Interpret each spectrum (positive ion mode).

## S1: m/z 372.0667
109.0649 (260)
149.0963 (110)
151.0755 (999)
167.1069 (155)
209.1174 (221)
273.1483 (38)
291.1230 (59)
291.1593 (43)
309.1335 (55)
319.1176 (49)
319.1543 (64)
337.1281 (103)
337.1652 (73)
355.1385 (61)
Ion formula probably C16H19ClNO5S+. Observed at 316 s.
Peak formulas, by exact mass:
m/z 109.0649 C7H9O+
m/z 149.0963 C10H13O+
m/z 151.0755 C9H11O2+
m/z 167.1069 C10H15O2+
m/z 209.1174 C12H17O3+ loss of C4H2ClNO2S
m/z 291.1230 C16H19O5+ loss of ClNS

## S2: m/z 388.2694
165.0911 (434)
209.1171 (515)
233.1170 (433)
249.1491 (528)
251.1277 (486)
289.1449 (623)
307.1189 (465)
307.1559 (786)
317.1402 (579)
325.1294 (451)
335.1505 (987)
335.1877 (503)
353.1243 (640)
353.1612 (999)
Ion formula probably C20H38NO6+. This scan alone may not settle the call. Observed at 317 s.

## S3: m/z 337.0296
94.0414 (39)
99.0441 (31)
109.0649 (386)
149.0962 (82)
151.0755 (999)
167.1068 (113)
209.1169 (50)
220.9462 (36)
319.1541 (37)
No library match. No confident formula. Low-mass fragments fit 109.0649 C7H9O+. Observed at 320 s.

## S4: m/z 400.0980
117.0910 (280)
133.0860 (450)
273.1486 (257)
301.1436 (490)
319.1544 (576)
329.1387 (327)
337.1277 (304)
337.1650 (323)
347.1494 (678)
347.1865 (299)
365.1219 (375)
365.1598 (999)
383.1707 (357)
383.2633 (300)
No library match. No confident formula. Low-mass fragments fit 133.0860 C6H13O3+, 117.0910 C6H13O2+. Observed at 320 s.

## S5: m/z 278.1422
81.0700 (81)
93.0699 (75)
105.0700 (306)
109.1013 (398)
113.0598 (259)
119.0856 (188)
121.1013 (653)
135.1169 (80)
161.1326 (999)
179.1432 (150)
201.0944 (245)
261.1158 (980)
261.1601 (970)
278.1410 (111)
C12H24NO4S+; most likely C12H20O4S as [M+NH4]+. No structure assigned. Observed at 321 s.
Peak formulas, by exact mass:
m/z 81.0700 C6H9+ loss of C6H15NO4S
m/z 93.0699 C7H9+ loss of C5H15NO4S
m/z 105.0700 C8H9+ loss of C4H15NO4S
m/z 109.1013 C8H13+ loss of C4H11NO4S
m/z 113.0598 C6H9O2+ loss of C6H15NO2S
m/z 119.0856 C9H11+ loss of C3H13NO4S
m/z 121.1013 C9H13+ loss of C3H11NO4S
m/z 135.1169 C10H15+ loss of C2H9NO4S
m/z 179.1432 C12H19O+ loss of H5NO3S
m/z 201.0944 C10H17O2S+ loss of C2H7NO2
m/z 261.1158 C12H21O4S+ loss of NH3
m/z 278.1410 C12H24NO4S+ (precursor)

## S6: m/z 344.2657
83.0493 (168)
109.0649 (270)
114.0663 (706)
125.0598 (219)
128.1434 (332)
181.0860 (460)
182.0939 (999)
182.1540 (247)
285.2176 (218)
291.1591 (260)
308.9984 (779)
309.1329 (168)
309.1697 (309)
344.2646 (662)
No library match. No confident formula. Low-mass fragments fit 128.1434 C8H18N+, 125.0598 C7H9O2+, 114.0663 C4H8N3O+, 109.0649 C7H9O+, 83.0493 C5H7O+. Observed at 323 s.

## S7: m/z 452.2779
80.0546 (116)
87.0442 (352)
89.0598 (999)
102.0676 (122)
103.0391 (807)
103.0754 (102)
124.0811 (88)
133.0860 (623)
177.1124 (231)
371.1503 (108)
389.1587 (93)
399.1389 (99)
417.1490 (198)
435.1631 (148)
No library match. Candidate ion formulas, none certain: C21H43NO7P+ (55% of fragment height). Low-mass fragments fit 133.0860 C6H13O3+, 103.0754 C5H11O2+, 103.0391 C4H7O3+, 89.0598 C4H9O2+, 87.0442 C4H7O2+. Observed at 324 s.

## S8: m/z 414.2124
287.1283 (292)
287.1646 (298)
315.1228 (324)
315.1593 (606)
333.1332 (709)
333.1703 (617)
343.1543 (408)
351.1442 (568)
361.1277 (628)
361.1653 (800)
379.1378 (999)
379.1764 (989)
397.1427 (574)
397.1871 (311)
C20H32NO8+; most likely C20H28O8 as [M+NH4]+. No structure assigned. Observed at 330 s.
Peak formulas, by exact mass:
m/z 287.1283 C17H19O4+ loss of C3H13NO4
m/z 287.1646 C18H23O3+ loss of C2H9NO5
m/z 315.1228 C18H19O5+ loss of C2H13NO3
m/z 315.1593 C19H23O4+ loss of CH9NO4
m/z 333.1332 C18H21O6+ loss of C2H11NO2
m/z 333.1703 C19H25O5+ loss of CH7NO3
m/z 343.1543 C20H23O5+ loss of H9NO3
m/z 351.1442 C18H23O7+ loss of C2H9NO
m/z 361.1653 C20H25O6+ loss of 2 H2O + NH3
m/z 379.1764 C20H27O7+ loss of H2O + NH3
m/z 397.1871 C20H29O8+ loss of NH3

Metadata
Source given for the study: environmental samples
Mass spectrometer: Q Exactive
Study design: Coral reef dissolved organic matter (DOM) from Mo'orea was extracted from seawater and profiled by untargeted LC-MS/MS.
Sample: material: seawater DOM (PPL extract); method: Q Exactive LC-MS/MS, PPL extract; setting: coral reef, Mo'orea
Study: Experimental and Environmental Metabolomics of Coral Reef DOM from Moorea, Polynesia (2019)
